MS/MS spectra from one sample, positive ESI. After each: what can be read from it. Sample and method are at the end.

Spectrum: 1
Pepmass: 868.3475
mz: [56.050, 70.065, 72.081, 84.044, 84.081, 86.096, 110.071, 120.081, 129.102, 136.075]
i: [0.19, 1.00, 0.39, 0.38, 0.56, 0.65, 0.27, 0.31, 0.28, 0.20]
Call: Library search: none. Formula: undetermined. Low-mass fragments fit 136.075 C8H10NO+, 129.102 C6H13N2O+, 120.081 C8H10N+, 110.071 C5H8N3+, 86.096 C5H12N+, 84.081 C5H10N+, 84.044 C4H6NO+, 72.081 C4H10N+, 70.065 C4H8N+, 56.050 C3H6N+. Retention 304 s.

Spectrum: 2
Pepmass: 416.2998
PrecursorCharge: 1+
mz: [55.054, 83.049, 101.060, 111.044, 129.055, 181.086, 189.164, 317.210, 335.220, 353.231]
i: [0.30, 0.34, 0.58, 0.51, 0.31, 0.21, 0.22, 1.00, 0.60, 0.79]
ion: ["C4H7+", "C5H7O+", "C5H9O2+", "C6H7O2+", "C6H9O3+", "C10H13O3+", "C14H21+", "C20H29O3+ loss of C2H13NO3", "C20H31O4+ loss of C2H11NO2", "C20H33O5+ loss of C2H9NO"]
Call: Ion C22H42NO6+, likely [M+NH4]+ of C22H38O6; structure open. (p = 0.82). Retention 306 s.

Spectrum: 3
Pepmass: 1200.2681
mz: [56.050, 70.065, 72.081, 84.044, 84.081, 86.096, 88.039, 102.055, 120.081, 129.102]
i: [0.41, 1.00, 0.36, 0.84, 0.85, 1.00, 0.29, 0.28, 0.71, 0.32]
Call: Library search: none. Formula: undetermined. Low-mass fragments fit 129.102 C6H13N2O+, 120.081 C8H10N+, 102.055 C4H8NO2+, 88.039 C3H6NO2+, 86.096 C5H12N+, 84.081 C5H10N+, 84.044 C4H6NO+, 72.081 C4H10N+, 70.065 C4H8N+, 56.050 C3H6N+. Retention 310 s.

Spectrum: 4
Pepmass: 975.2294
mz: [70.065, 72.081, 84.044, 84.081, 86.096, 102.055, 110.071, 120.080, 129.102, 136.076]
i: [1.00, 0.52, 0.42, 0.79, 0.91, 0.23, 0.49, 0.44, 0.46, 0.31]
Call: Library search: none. Formula: undetermined. Low-mass fragments fit 136.076 C8H10NO+, 129.102 C6H13N2O+, 120.080 C8H10N+, 110.071 C5H8N3+, 102.055 C4H8NO2+, 86.096 C5H12N+, 84.081 C5H10N+, 84.044 C4H6NO+, 72.081 C4H10N+, 70.065 C4H8N+. Retention 313 s.

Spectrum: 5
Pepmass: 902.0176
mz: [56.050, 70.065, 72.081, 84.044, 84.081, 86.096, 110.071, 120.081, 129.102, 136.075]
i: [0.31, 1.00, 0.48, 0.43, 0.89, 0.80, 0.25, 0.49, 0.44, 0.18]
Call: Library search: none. Formula: undetermined. Low-mass fragments fit 136.075 C8H10NO+, 129.102 C6H13N2O+, 120.081 C8H10N+, 110.071 C5H8N3+, 86.096 C5H12N+, 84.081 C5H10N+, 84.044 C4H6NO+, 72.081 C4H10N+, 70.065 C4H8N+, 56.050 C3H6N+. Retention 304 s.

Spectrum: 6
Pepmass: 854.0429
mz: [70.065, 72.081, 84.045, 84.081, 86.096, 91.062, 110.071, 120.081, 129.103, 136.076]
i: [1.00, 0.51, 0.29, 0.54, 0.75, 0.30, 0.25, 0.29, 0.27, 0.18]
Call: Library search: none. Formula: undetermined. Low-mass fragments fit 136.076 C8H10NO+, 129.103 C6H13N2O+, 120.081 C8H10N+, 110.071 C5H8N3+, 86.096 C5H12N+, 84.081 C5H10N+, 84.045 C4H6NO+, 72.081 C4H10N+, 70.065 C4H8N+. Retention 300 s.

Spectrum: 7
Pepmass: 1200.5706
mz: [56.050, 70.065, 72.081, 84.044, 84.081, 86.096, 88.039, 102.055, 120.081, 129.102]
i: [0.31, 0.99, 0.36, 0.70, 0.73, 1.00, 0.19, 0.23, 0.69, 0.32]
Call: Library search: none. Formula: undetermined. Low-mass fragments fit 129.102 C6H13N2O+, 120.081 C8H10N+, 102.055 C4H8NO2+, 88.039 C3H6NO2+, 86.096 C5H12N+, 84.081 C5H10N+, 84.044 C4H6NO+, 72.081 C4H10N+, 70.065 C4H8N+, 56.050 C3H6N+. Retention 314 s.

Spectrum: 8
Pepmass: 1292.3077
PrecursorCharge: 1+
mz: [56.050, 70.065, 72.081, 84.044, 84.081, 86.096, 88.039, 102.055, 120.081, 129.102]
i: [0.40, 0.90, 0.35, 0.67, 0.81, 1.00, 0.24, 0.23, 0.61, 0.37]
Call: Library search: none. Formula: undetermined. Low-mass fragments fit 129.102 C6H13N2O+, 120.081 C8H10N+, 102.055 C4H8NO2+, 88.039 C3H6NO2+, 86.096 C5H12N+, 84.081 C5H10N+, 84.044 C4H6NO+, 72.081 C4H10N+, 70.065 C4H8N+, 56.050 C3H6N+. Retention 310 s.

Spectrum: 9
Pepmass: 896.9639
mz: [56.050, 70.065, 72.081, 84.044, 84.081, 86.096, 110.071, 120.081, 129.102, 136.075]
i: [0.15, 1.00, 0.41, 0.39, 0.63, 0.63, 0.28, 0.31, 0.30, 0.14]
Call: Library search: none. Formula: undetermined. Low-mass fragments fit 136.075 C8H10NO+, 129.102 C6H13N2O+, 120.081 C8H10N+, 110.071 C5H8N3+, 86.096 C5H12N+, 84.081 C5H10N+, 84.044 C4H6NO+, 72.081 C4H10N+, 70.065 C4H8N+, 56.050 C3H6N+. Retention 305 s.

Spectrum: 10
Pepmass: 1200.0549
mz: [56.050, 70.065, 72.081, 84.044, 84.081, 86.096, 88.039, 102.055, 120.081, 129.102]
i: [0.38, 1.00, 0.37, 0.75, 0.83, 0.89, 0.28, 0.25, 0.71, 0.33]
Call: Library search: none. Formula: undetermined. Low-mass fragments fit 129.102 C6H13N2O+, 120.081 C8H10N+, 102.055 C4H8NO2+, 88.039 C3H6NO2+, 86.096 C5H12N+, 84.081 C5H10N+, 84.044 C4H6NO+, 72.081 C4H10N+, 70.065 C4H8N+, 56.050 C3H6N+. Retention 311 s.

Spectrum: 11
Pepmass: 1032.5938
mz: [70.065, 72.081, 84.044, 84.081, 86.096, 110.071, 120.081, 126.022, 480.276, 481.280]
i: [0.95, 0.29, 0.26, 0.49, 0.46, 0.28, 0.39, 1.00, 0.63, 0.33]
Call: Ion formula C52H91N2O14S2+; adduct and structure open. The selected precursor is its M+1 isotope peak. (p = 0.98). Retention 311 s.

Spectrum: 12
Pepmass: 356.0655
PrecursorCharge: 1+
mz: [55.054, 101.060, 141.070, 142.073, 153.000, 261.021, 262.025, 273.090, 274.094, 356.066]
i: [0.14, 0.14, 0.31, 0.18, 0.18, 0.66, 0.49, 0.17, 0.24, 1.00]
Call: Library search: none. Formula: undetermined. Low-mass fragments fit 141.070 C11H9+, 101.060 C5H9O2+, 55.054 C4H7+. Retention 306 s.

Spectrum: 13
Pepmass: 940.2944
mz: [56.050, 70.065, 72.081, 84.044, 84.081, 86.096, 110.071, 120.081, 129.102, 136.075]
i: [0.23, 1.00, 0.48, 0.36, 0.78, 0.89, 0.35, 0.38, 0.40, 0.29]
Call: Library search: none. Formula: undetermined. Low-mass fragments fit 136.075 C8H10NO+, 129.102 C6H13N2O+, 120.081 C8H10N+, 110.071 C5H8N3+, 86.096 C5H12N+, 84.081 C5H10N+, 84.044 C4H6NO+, 72.081 C4H10N+, 70.065 C4H8N+, 56.050 C3H6N+. Retention 308 s.

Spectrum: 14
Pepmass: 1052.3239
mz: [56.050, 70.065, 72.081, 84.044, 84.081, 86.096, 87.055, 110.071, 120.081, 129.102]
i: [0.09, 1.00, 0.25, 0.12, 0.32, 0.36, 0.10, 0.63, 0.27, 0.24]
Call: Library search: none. Formula: undetermined. Low-mass fragments fit 129.102 C6H13N2O+, 120.081 C8H10N+, 110.071 C5H8N3+, 87.055 C3H7N2O+, 86.096 C5H12N+, 84.081 C5H10N+, 84.044 C4H6NO+, 72.081 C4H10N+, 70.065 C4H8N+, 56.050 C3H6N+. Retention 305 s.

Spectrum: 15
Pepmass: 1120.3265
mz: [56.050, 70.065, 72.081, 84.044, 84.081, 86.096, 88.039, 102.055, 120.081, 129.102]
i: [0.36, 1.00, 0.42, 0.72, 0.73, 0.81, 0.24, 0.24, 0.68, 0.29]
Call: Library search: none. Formula: undetermined. Low-mass fragments fit 129.102 C6H13N2O+, 120.081 C8H10N+, 102.055 C4H8NO2+, 88.039 C3H6NO2+, 86.096 C5H12N+, 84.081 C5H10N+, 84.044 C4H6NO+, 72.081 C4H10N+, 70.065 C4H8N+, 56.050 C3H6N+. Retention 314 s.

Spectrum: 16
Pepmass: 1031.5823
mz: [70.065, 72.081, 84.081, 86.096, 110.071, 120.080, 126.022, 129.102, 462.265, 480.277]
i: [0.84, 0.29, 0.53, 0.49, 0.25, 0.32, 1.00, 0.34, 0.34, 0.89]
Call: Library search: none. Formula: undetermined. Low-mass fragments fit 129.102 C6H13N2O+, 120.080 C8H10N+, 110.071 C5H8N3+, 86.096 C5H12N+, 84.081 C5H10N+, 72.081 C4H10N+, 70.065 C4H8N+. Retention 314 s.

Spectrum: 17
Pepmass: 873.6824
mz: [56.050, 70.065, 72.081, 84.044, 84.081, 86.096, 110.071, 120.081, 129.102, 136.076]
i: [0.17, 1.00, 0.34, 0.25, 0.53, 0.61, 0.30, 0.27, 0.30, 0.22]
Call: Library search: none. Formula: undetermined. Low-mass fragments fit 136.076 C8H10NO+, 129.102 C6H13N2O+, 120.081 C8H10N+, 110.071 C5H8N3+, 86.096 C5H12N+, 84.081 C5H10N+, 84.044 C4H6NO+, 72.081 C4H10N+, 70.065 C4H8N+, 56.050 C3H6N+. Retention 306 s.

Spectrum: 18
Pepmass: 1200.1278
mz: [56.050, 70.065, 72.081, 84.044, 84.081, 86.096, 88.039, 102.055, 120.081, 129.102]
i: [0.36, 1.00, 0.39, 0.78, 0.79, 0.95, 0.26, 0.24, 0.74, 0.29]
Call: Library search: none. Formula: undetermined. Low-mass fragments fit 129.102 C6H13N2O+, 120.081 C8H10N+, 102.055 C4H8NO2+, 88.039 C3H6NO2+, 86.096 C5H12N+, 84.081 C5H10N+, 84.044 C4H6NO+, 72.081 C4H10N+, 70.065 C4H8N+, 56.050 C3H6N+. Retention 313 s.

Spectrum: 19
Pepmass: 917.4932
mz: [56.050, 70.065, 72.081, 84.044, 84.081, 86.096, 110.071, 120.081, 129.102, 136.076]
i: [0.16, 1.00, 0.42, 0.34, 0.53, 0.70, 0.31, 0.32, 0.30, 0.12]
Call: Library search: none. Formula: undetermined. Low-mass fragments fit 136.076 C8H10NO+, 129.102 C6H13N2O+, 120.081 C8H10N+, 110.071 C5H8N3+, 86.096 C5H12N+, 84.081 C5H10N+, 84.044 C4H6NO+, 72.081 C4H10N+, 70.065 C4H8N+, 56.050 C3H6N+. Retention 305 s.

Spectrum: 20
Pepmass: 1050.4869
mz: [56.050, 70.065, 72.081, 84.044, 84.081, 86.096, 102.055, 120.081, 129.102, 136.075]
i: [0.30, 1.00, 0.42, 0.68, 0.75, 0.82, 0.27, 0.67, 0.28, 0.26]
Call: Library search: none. Formula: undetermined. Low-mass fragments fit 136.075 C8H10NO+, 129.102 C6H13N2O+, 120.081 C8H10N+, 102.055 C4H8NO2+, 86.096 C5H12N+, 84.081 C5H10N+, 84.044 C4H6NO+, 72.081 C4H10N+, 70.065 C4H8N+, 56.050 C3H6N+. Retention 311 s.

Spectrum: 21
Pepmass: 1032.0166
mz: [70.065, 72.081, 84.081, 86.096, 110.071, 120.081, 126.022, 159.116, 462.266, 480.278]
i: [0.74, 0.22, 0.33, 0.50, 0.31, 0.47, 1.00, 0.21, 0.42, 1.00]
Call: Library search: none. Formula: undetermined. Low-mass fragments fit 159.116 C12H15+, 120.081 C8H10N+, 110.071 C5H8N3+, 86.096 C5H12N+, 84.081 C5H10N+, 72.081 C4H10N+, 70.065 C4H8N+. Retention 304 s.

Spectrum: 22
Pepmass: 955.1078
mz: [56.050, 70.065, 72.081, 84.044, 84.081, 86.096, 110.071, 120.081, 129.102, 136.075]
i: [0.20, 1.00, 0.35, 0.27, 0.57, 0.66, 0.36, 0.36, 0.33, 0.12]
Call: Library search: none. Formula: undetermined. Low-mass fragments fit 136.075 C8H10NO+, 129.102 C6H13N2O+, 120.081 C8H10N+, 110.071 C5H8N3+, 86.096 C5H12N+, 84.081 C5H10N+, 84.044 C4H6NO+, 72.081 C4H10N+, 70.065 C4H8N+, 56.050 C3H6N+. Retention 313 s.

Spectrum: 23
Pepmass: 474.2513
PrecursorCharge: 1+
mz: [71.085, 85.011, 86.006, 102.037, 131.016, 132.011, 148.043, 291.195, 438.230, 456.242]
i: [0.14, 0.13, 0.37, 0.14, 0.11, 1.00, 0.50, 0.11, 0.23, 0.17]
ion: ["C5H11+", "C4H5S+", "C3H4NS+", "C4H8NS+", "C5H7O2S+", "C4H6NO2S+", "C5H10NO2S+", "C18H27O3+", "C23H36NO5S+ loss of 2 H2O", "C23H38NO6S+ loss of H2O"]
Call: Ion C23H40NO7S+, likely [M+H]+ of C23H39NO7S; structure open. Likely class: Carboxylic acids and derivatives. (p = 0.86). Retention 310 s.

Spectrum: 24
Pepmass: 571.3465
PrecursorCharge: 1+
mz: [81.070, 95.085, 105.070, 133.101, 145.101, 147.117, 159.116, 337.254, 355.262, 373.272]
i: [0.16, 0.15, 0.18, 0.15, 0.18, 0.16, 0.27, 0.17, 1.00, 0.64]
ion: ["C6H9+", "C7H11+", "C8H9+", "C10H13+", "C11H13+", "C11H15+", "C12H15+", null, null, "C24H37O3+"]
Call: Ion C30H51O10+, likely [M+H]+ of C30H50O10; structure open. (p = 0.94). Retention 315 s.
Chance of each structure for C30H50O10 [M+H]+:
- CC(CCC(=O)O)C1CCC2C3C(O)C(O)C4CC(OC5OC(CO)C(O)C(O)C5O)CCC4(C)C3CCC12C: 10%
- CC(CCC(=O)O)C1CCC2C3C(O)C(OC4OC(CO)C(O)C(O)C4O)C4CC(O)CCC4(C)C3CCC12C (in silico): 6%
- none of these: 84%

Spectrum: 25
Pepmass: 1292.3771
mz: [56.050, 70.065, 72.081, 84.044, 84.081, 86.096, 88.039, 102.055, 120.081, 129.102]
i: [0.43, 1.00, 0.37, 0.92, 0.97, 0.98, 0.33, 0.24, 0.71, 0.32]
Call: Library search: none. Formula: undetermined. Low-mass fragments fit 129.102 C6H13N2O+, 120.081 C8H10N+, 102.055 C4H8NO2+, 88.039 C3H6NO2+, 86.096 C5H12N+, 84.081 C5H10N+, 84.044 C4H6NO+, 72.081 C4H10N+, 70.065 C4H8N+, 56.050 C3H6N+. Retention 312 s.

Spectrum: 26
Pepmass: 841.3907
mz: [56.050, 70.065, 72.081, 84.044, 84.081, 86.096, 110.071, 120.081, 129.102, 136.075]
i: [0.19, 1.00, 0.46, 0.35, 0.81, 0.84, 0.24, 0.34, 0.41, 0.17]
ion: ["C3H6N+", "C4H8N+", "C4H10N+", "C4H6NO+", "C5H10N+", "C5H12N+", "C5H8N3+", "C8H10N+", "C6H13N2O+", "C8H10NO+"]
Call: Ion formula probably C39H58N6NaO13+. Another ion of the same compound would help confirm this. (p = 0.62). Retention 301 s.

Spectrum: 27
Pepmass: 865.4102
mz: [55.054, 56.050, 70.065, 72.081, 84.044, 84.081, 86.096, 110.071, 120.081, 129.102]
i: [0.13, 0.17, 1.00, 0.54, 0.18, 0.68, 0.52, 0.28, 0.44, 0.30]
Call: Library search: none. Formula: undetermined. Low-mass fragments fit 129.102 C6H13N2O+, 120.081 C8H10N+, 110.071 C5H8N3+, 86.096 C5H12N+, 84.081 C5H10N+, 84.044 C4H6NO+, 72.081 C4H10N+, 70.065 C4H8N+, 56.050 C3H6N+, 55.054 C4H7+. Retention 302 s.

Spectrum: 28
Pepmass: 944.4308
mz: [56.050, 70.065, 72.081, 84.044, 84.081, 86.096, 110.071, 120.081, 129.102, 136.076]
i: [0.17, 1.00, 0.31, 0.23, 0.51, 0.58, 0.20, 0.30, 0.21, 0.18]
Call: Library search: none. Formula: undetermined. Low-mass fragments fit 136.076 C8H10NO+, 129.102 C6H13N2O+, 120.081 C8H10N+, 110.071 C5H8N3+, 86.096 C5H12N+, 84.081 C5H10N+, 84.044 C4H6NO+, 72.081 C4H10N+, 70.065 C4H8N+, 56.050 C3H6N+. Retention 304 s.

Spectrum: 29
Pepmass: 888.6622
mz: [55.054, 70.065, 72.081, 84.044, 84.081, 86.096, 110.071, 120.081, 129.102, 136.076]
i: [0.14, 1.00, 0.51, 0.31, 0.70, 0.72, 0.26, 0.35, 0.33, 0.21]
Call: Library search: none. Formula: undetermined. Low-mass fragments fit 136.076 C8H10NO+, 129.102 C6H13N2O+, 120.081 C8H10N+, 110.071 C5H8N3+, 86.096 C5H12N+, 84.081 C5H10N+, 84.044 C4H6NO+, 72.081 C4H10N+, 70.065 C4H8N+, 55.054 C4H7+. Retention 301 s.

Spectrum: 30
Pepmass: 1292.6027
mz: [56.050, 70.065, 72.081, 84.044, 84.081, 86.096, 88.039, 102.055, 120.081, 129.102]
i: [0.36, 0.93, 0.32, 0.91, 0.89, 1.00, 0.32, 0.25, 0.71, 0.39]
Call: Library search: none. Formula: undetermined. Low-mass fragments fit 129.102 C6H13N2O+, 120.081 C8H10N+, 102.055 C4H8NO2+, 88.039 C3H6NO2+, 86.096 C5H12N+, 84.081 C5H10N+, 84.044 C4H6NO+, 72.081 C4H10N+, 70.065 C4H8N+, 56.050 C3H6N+. Retention 313 s.

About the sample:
Species: Mus musculus
MS platform: Q Exactive
Preparation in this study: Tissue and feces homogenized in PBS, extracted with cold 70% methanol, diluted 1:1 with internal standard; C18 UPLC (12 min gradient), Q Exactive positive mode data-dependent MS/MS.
Extract: 70% methanol
Genotype: wild type
Material: jejunum
Title: BAAT knockout mouse metabolome
Tags: Mouse, bile acid, BAAT
Accession: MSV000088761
